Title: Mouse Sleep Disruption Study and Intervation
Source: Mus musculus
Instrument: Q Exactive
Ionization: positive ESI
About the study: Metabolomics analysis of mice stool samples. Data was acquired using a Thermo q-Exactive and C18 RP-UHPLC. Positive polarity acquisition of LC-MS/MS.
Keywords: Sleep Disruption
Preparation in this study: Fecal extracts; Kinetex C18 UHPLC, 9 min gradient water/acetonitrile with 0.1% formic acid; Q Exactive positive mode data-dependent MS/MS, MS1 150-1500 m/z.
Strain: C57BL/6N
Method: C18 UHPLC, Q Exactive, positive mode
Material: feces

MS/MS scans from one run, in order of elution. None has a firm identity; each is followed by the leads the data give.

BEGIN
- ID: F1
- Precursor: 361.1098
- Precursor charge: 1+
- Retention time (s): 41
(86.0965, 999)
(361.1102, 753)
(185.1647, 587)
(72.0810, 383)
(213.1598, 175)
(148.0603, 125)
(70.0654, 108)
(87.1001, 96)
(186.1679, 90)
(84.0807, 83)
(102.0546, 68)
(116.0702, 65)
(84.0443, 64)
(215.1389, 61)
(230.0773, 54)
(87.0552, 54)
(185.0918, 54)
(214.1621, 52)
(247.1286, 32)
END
Low-mass fragments fit 116.0702 C5H10NO2+, 102.0546 C4H8NO2+, 87.0552 C3H7N2O+, 86.0965 C5H12N+, 84.0807 C5H10N+, 84.0443 C4H6NO+, 72.0810 C4H10N+, 70.0654 C4H8N+. No formula scored well. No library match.

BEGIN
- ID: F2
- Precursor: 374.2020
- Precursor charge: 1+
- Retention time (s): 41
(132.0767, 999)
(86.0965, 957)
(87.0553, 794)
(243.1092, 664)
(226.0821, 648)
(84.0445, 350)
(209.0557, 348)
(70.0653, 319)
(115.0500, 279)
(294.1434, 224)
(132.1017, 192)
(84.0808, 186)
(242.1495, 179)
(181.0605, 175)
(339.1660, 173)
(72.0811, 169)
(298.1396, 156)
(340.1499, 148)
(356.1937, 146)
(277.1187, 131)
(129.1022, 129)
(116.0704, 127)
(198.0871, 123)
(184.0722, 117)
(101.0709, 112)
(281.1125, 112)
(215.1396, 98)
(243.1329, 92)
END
Ion C15H28N5O6+, likely [M+H]+ of C15H27N5O6; structure open. Class: Polypeptides. A better scan would help confirm this. Confidence 0.91.
Structure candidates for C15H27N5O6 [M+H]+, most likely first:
  Asn-Gln-Ile, CCC(C)C(NC(=O)C(CCC(N)=O)NC(=O)C(N)CC(N)=O)C(=O)O (0.05)
  Asn-Gln-Leu, CC(C)CC(NC(=O)C(CCC(N)=O)NC(=O)C(N)CC(N)=O)C(=O)O (0.05)
  other (0.90)
Peak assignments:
  70.0653 = C4H8N+
  72.0811 = C4H10N+
  84.0445 = C4H6NO+
  84.0808 = C5H10N+
  86.0965 = C5H12N+
  87.0553 = C3H7N2O+
  101.0709 = C4H9N2O+
  115.0500 = C4H7N2O2+
  116.0704 = C5H10NO2+
  129.1022 = C6H13N2O+
  132.0767 = C4H10N3O2+
  132.1017 = C6H14NO2+
  181.0605 = C8H9N2O3+
  184.0722 = C7H10N3O3+
  198.0871 = C8H12N3O3+
  215.1396 = C10H19N2O3+
  226.0821 = C9H12N3O4+
  242.1495 = C11H20N3O3+
  243.1092 = C9H15N4O4+
  243.1329 = C11H19N2O4+
  277.1187 = C14H17N2O4+ loss of CH11N3O2
  281.1125 = C13H17N2O5+ loss of C2H11N3O
  294.1434 = C14H20N3O4+ loss of CH8N2O2
  298.1396 = C13H20N3O5+ loss of C2H8N2O
  339.1660 = C15H23N4O5+ loss of H2O + NH3
  356.1937 = C15H26N5O5+ loss of H2O

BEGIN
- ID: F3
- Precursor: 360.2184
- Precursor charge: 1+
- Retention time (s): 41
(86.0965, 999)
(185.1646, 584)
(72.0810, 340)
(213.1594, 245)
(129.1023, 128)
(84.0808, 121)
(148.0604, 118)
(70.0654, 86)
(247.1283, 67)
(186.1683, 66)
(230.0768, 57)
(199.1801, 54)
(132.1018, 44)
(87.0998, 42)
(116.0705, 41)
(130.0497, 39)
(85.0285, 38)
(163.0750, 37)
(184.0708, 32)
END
Low-mass fragments fit 86.0965 C5H12N+, 84.0808 C5H10N+, 72.0810 C4H10N+, 70.0654 C4H8N+. No formula scored well. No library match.
